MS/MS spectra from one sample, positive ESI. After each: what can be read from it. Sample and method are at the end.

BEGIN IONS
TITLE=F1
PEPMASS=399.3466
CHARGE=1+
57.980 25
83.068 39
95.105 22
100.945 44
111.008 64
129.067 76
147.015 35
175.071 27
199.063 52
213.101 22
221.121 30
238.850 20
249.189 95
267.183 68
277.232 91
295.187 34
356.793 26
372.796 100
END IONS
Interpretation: Ion formula probably C24H47O4+. Much of the strong signal is not assigned to this ion. Elutes at 28.8 min.

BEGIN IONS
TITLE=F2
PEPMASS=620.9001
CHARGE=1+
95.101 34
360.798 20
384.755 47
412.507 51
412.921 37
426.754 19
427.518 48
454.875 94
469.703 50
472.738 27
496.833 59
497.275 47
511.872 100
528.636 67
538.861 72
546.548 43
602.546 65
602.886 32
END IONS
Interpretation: Reads as inorganic or metal-containing ion. Estimated probability 0.65. Elutes at 28.7 min.

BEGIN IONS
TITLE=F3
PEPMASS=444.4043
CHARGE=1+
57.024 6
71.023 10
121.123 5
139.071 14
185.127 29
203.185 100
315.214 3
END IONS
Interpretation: Composition C26H54NO4+; not identified further. This scan alone may not settle the call. Much of the strong signal is not assigned to this ion. Elutes at 28.8 min.

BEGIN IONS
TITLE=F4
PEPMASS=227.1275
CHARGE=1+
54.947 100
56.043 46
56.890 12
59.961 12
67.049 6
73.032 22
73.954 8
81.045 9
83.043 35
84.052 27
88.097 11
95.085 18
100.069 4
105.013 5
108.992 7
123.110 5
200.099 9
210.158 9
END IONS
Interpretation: Ion formula probably C12H19O4+. This scan alone may not settle the call. Much of the strong signal is not assigned to this ion. Elutes at 28.8 min.

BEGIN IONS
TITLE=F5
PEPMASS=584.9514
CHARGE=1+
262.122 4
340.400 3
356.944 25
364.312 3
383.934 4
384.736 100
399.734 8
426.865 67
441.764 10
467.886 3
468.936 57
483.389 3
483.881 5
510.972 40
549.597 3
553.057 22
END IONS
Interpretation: Reads as inorganic or metal-containing ion. Estimated probability 0.65. Elutes at 28.8 min.

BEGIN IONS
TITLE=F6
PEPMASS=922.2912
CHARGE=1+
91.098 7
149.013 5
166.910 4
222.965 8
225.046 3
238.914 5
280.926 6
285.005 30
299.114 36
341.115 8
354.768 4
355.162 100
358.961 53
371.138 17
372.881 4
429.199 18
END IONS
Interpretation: Reads as siloxane background ion. This scan alone may not settle the call. Estimated probability 0.93. Elutes at 28.7 min.

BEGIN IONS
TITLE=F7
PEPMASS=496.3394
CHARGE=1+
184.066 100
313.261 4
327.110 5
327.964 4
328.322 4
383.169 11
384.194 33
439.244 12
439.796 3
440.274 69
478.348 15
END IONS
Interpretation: Ion formula probably C24H51NO7P+. This scan alone may not settle the call. Elutes at 28.8 min.

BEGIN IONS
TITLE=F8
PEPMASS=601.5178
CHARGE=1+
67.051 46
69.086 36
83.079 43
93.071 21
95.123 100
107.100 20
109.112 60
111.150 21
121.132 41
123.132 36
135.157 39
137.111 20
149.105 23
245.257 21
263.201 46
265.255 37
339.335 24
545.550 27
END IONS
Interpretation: Ion formula probably C39H69O4+. This scan alone may not settle the call. Elutes at 28.8 min.

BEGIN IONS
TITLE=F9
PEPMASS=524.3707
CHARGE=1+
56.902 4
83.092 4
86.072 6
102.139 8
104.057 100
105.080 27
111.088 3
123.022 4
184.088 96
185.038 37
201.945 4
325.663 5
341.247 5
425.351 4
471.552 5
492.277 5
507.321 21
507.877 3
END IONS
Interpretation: Composition C26H55NO7P+; not identified further. This scan alone may not settle the call. Much of the strong signal is not assigned to this ion. Elutes at 28.8 min.

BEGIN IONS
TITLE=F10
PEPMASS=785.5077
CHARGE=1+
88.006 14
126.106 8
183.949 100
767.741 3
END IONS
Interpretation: Ion formula probably C44H75NaO8P+. Another ion of the same compound would help confirm this. Much of the strong signal is not assigned to this ion. Elutes at 28.8 min.

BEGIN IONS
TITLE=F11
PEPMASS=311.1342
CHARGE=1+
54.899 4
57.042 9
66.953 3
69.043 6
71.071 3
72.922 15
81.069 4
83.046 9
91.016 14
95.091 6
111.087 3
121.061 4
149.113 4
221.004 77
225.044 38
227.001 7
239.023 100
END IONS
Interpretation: Reads as siloxane background ion. This scan alone may not settle the call. Estimated probability 0.93. Elutes at 28.8 min.

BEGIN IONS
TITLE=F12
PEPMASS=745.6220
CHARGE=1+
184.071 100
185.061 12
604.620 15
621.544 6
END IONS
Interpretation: Ion formula probably C42H86N2O6P+. This scan alone may not settle the call. Much of the strong signal is not assigned to this ion. Elutes at 28.8 min.

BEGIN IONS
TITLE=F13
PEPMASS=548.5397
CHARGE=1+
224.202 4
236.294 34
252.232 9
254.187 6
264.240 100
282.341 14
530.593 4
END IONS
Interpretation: Composition C36H70NO2+; not identified further. This scan alone may not settle the call. Much of the strong signal is not assigned to this ion. Elutes at 28.8 min.

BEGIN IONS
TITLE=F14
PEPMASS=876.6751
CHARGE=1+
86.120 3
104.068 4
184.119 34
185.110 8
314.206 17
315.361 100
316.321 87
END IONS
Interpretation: Ion formula probably C52H93NO7P+. What was isolated is the M+2 isotope of that ion. Elutes at 28.7 min.

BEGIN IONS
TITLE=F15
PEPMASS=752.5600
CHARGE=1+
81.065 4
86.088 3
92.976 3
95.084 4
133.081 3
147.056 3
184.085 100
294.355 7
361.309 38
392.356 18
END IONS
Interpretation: Ion formula probably C43H79NO7P+. Estimated probability 0.57. Elutes at 28.8 min.
Peak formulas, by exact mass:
- 361.309 C24H41O2+

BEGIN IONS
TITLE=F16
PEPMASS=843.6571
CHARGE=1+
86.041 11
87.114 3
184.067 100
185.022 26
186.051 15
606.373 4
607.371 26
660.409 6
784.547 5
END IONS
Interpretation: Ion formula probably C47H92N2O8P+. Much of the strong signal is not assigned to this ion. Elutes at 28.7 min.

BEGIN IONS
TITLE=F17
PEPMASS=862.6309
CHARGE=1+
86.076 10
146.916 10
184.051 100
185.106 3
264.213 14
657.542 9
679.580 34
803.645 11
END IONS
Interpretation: Tentatively the lipid PC 42:6 (C50H88NO8P, [M+H]+). This scan alone may not settle the call. Estimated probability 0.68. Elutes at 28.8 min.
Peak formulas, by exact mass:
- 657.542 C42H73O5+
- 679.580 C49H75O+ loss of CH14NO7P

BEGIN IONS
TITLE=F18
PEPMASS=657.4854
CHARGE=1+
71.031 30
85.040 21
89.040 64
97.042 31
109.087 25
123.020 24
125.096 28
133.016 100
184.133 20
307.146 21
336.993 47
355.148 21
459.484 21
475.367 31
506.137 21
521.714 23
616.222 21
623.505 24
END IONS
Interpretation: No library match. Formula: undetermined. Elutes at 28.7 min.

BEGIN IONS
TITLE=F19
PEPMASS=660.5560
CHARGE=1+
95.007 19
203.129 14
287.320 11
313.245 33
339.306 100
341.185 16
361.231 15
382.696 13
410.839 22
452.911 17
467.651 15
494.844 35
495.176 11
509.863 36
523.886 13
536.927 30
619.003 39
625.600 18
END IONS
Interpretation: Ion formula probably C41H74NO5+. Much of the strong signal is not assigned to this ion. Elutes at 28.8 min.

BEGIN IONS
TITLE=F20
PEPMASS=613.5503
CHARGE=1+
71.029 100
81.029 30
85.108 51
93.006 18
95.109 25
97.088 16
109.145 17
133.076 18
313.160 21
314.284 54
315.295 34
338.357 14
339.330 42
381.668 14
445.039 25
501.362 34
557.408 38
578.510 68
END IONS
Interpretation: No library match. Formula: undetermined. Precursor loses H2O + NH3 to 578.510. Elutes at 28.7 min.

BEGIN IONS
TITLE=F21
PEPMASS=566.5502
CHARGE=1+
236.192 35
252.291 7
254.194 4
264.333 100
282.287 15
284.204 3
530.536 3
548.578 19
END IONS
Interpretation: Ion formula probably C36H72NO3+. Much of the strong signal is not assigned to this ion. Elutes at 28.8 min.

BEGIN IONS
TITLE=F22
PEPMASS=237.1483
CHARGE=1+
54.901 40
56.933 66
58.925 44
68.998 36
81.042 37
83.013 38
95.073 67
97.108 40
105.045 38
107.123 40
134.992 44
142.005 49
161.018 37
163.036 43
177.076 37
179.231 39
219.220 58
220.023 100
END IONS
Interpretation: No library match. Formula: undetermined. Elutes at 28.8 min.

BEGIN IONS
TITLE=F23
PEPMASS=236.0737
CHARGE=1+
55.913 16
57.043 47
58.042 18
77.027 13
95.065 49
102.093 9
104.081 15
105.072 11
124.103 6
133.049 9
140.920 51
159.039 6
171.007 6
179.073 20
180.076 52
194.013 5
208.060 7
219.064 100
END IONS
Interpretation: Ion formula probably C12H14NO2S+. This scan alone may not settle the call. Much of the strong signal is not assigned to this ion. Elutes at 28.8 min.

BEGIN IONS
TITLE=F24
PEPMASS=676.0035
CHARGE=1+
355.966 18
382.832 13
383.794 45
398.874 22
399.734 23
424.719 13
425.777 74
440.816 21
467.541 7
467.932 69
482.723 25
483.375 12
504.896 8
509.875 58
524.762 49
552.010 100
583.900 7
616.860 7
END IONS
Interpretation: Reads as inorganic or metal-containing ion. Estimated probability 0.65. Elutes at 28.8 min.

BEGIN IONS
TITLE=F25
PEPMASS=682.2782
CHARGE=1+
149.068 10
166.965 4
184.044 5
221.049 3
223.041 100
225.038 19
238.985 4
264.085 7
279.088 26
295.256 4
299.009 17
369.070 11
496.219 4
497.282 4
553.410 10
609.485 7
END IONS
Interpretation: Reads as siloxane background ion. This scan alone may not settle the call. Estimated probability 0.93. Elutes at 28.8 min.

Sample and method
Organism: Homo sapiens
MS platform: Orbitrap Eclipse
Preparation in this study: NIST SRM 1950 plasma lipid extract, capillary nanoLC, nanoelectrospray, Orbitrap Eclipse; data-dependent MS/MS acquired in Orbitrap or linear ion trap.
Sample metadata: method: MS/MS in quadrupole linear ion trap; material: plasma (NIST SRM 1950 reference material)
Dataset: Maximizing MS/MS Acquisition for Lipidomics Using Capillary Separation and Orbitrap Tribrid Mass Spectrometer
